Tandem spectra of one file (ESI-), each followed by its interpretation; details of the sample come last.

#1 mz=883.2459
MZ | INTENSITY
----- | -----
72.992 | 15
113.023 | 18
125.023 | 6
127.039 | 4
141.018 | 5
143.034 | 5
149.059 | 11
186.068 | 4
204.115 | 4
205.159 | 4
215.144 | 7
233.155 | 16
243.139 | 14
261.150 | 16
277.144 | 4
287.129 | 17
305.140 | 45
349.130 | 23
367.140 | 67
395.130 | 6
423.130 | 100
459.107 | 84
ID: Peaks explained: 423.130 C20H23O10-, 367.140 C18H23O8-, 349.130 C18H21O7-, 305.140 C17H21O5-, 287.129 C17H19O4-, 233.155 C15H21O2-. Ion formula probably C46H43O18-. Estimated probability 0.74. Energy setting: 27.5.

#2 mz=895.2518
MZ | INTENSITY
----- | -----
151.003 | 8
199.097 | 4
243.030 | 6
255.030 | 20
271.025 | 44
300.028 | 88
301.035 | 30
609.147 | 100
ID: Fragments: 609.147 C27H29O16-, 301.035 C15H9O7-. Likely formula C40H48O23 ([M-H]-, ion C40H47O23-). Class: Flavonoids. Estimated probability 0.74. Energy setting: 27.5.

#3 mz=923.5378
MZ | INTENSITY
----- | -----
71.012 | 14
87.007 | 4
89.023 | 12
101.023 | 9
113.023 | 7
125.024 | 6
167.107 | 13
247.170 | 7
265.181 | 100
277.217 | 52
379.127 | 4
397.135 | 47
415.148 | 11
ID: Assigned ions: 397.135 C15H25O12-, 277.217 C18H29O2-, 265.181 C16H25O3-, 167.107 C10H15O2-. Ion formula probably C49H79O16-. Estimated probability 0.59. Energy setting: 27.5.

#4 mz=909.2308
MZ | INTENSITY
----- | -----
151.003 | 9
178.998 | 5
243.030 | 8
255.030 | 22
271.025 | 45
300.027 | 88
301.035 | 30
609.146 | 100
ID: Peaks explained: 609.146 C27H29O16-, 301.035 C15H9O7-, 243.030 C13H7O5-. Likely formula C40H46O24 ([M-H]-, ion C40H45O24-). Class: Flavonoids. Estimated probability 0.71. Energy setting: 27.5.

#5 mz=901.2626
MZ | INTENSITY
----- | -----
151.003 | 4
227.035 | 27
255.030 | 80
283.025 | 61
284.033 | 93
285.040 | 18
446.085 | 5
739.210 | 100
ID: Precursor loses C6H10O5 to 739.210. Fragment formulas: 739.210 C33H39O19-, 227.035 C13H7O4-. Likely formula C39H50O24 ([M-H]-, ion C39H49O24-). Class: Flavonoids. Estimated probability 0.98. Energy setting: 27.5.
Structure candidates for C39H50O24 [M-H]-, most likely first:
  CC1OC(OCC2OC(Oc3c(-c4ccc(O)cc4)oc4cc(OC5OC(CO)C(O)C(O)C5O)cc(O)c4c3=O)C(OC3OC(C)C(O)C(O)C3O)C(O)C2O)C(O)C(O)C1O: 0.19
  not listed: 0.81

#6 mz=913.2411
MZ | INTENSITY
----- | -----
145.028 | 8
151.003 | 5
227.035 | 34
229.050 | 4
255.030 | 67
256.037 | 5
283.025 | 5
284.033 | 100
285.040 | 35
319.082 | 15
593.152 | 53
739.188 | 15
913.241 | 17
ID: Fragment formulas: 593.152 C27H29O15-, 285.040 C15H9O6-, 227.035 C13H7O4-. Likely formula C43H46O22 ([M-H]-, ion C43H45O22-). Class: Flavonoids. Estimated probability 0.89. Energy setting: 27.5.

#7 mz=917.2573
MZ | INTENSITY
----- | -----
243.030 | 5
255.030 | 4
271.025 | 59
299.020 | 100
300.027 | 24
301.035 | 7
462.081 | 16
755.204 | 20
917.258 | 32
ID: Precursor loses C6H10O5 to 755.204. Fragment formulas: 755.204 C33H39O20-, 301.035 C15H9O7-, 243.030 C13H7O5-. Likely formula C39H50O25 ([M-H]-, ion C39H49O25-). Class: Flavonoids. Estimated probability 0.99. Energy setting: 27.5.
Structure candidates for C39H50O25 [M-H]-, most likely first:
  CC1OC(OCC2OC(Oc3c(-c4ccc(O)c(O)c4)oc4cc(OC5OC(CO)C(O)C(O)C5O)cc(O)c4c3=O)C(OC3OC(C)C(O)C(O)C3O)C(O)C2O)C(O)C(O)C1O: 0.19
  not listed: 0.81

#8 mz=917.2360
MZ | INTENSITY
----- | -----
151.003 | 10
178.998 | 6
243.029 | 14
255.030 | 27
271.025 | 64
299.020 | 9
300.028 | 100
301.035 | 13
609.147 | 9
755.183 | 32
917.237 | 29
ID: Precursor loses C6H10O5 to 755.183. Fragment formulas: 755.183 C36H35O18-, 301.035 C15H9O7-, 243.029 C13H7O5-. Likely formula C42H46O23 ([M-H]-, ion C42H45O23-). Class: Flavonoids. Estimated probability 0.98. Energy setting: 27.5.
Structure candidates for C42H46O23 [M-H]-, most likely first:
  CC1OC(OCC2OC(Oc3c(-c4ccc(O)c(O)c4)oc4cc(O)cc(O)c4c3=O)C(OC3OC(COC(=O)C=Cc4ccc(O)cc4)C(O)C(O)C3O)C(O)C2O)C(O)C(O)C1O: 0.10
  CC1OC(OCC2OC(Oc3c(-c4ccc(O)c(O)c4)oc4cc(O)cc(O)c4c3=O)C(OC(=O)C=Cc3ccc(O)cc3)C(OC3OC(CO)C(O)C(O)C3O)C2O)C(O)C(O)C1O: 0.06
  not listed: 0.84

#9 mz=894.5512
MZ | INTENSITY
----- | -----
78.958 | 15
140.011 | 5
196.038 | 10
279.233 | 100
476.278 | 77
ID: Assigned ions: 476.278 C23H43NO7P-, 279.233 C18H31O2-. Probably PS 40:6, C46H78NO10P, as [M+CH3COO]-. Estimated probability 0.74. Energy setting: 27.5.

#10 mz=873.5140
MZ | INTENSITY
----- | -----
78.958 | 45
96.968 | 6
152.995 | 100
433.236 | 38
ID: Ion formula probably C45H78O14P-. Energy setting: 27.5.

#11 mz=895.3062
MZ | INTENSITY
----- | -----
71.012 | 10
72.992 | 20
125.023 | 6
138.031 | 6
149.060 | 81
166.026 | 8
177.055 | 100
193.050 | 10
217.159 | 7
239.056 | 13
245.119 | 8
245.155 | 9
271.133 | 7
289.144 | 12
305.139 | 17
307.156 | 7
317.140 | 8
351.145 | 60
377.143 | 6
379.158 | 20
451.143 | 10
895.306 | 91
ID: By mass alone: 166.026 C6H4N3O3-, 138.031 C5H4N3O2-. Energy setting: 27.5.

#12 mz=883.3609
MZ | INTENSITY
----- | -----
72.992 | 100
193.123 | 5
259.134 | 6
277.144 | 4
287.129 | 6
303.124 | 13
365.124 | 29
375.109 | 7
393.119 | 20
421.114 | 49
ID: Fragments: 421.114 C20H21O10-, 393.119 C19H21O9-, 365.124 C18H21O8-. Ion formula probably C42H59O20-. Estimated probability 0.83. Energy setting: 27.5.

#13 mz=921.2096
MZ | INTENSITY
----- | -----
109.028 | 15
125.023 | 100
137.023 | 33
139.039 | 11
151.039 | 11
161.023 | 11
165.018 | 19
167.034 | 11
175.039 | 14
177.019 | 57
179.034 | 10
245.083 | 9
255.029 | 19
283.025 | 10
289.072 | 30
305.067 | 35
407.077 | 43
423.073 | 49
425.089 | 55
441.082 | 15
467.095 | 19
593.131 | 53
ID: Main product ions: 593.131 C30H25O13-, 425.089 C22H17O9-, 423.073 C22H15O9-, 177.019 C9H5O4-. Ion formula C44H41O22-; adduct and structure open. Estimated probability 0.95. Energy setting: 27.5.

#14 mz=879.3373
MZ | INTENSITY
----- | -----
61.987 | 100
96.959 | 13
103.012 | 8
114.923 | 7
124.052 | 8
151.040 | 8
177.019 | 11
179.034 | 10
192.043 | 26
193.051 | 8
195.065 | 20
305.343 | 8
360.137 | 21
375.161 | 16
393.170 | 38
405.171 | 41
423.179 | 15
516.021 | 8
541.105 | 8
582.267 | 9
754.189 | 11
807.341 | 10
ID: By mass alone: 151.040 C8H7O3-, 124.052 C5H6N3O-. Energy setting: 27.5.

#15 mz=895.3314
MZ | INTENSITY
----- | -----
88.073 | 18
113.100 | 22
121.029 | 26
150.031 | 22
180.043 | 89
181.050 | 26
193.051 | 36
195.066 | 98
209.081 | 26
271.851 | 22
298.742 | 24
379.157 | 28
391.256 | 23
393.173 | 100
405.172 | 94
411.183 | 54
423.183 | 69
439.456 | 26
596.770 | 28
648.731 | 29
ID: By mass alone: 150.031 C6H4N3O2-, 121.029 C7H5O2-. Energy setting: 27.5.

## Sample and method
Study organism: Ginkgo biloba
Mass spectrometer: Q Exactive
Title: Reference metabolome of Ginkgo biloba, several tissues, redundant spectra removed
